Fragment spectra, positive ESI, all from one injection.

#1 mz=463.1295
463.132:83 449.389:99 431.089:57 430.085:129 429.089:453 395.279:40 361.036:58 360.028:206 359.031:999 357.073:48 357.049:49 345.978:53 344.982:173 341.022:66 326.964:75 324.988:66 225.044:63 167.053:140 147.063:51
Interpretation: Reads as siloxane background ion. tR 7.5 min.

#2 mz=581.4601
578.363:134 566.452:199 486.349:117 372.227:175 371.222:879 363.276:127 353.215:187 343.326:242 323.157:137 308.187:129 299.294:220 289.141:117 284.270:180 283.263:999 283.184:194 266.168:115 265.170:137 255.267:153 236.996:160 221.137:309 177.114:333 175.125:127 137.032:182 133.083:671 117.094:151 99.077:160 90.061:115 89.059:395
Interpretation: Tentative composition C31H65O9+. A better scan would help confirm this. tR 7.5 min.

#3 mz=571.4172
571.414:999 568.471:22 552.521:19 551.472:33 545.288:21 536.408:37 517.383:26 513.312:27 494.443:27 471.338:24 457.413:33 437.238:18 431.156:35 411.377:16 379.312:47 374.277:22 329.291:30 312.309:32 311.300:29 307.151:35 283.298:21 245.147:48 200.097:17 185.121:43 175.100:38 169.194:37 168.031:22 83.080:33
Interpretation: Ion formula C30H60NaO8+; adduct and structure open. Another ion of the same compound would help confirm this. tR 8.0 min.

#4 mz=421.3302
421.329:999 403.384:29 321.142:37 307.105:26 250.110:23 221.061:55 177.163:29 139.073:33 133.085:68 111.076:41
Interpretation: Likely formula C26H44O4 ([M+H]+, ion C26H45O4+). tR 8.4 min.

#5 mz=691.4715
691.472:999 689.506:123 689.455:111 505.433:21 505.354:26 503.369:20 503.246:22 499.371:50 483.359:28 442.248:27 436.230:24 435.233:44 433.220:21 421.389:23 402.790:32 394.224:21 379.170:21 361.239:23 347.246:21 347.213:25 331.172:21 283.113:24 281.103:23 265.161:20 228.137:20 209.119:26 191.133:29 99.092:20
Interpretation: Small ions: 99.092 C5H11N2+. tR 8.5 min.

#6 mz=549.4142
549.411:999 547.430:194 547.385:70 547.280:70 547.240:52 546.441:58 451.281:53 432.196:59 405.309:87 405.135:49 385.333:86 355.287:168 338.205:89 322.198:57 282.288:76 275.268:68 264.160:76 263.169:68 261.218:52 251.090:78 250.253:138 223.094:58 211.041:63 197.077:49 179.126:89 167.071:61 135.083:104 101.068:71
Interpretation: Tentative composition C31H58NaO6+. A better scan would help confirm this. tR 9.4 min.

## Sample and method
Sample origin: Homo sapiens
Mass spectrometer: maXis
Preparation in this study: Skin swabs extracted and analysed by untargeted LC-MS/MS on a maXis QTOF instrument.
Material: skin swab
Clinical group: psoriasis
Project: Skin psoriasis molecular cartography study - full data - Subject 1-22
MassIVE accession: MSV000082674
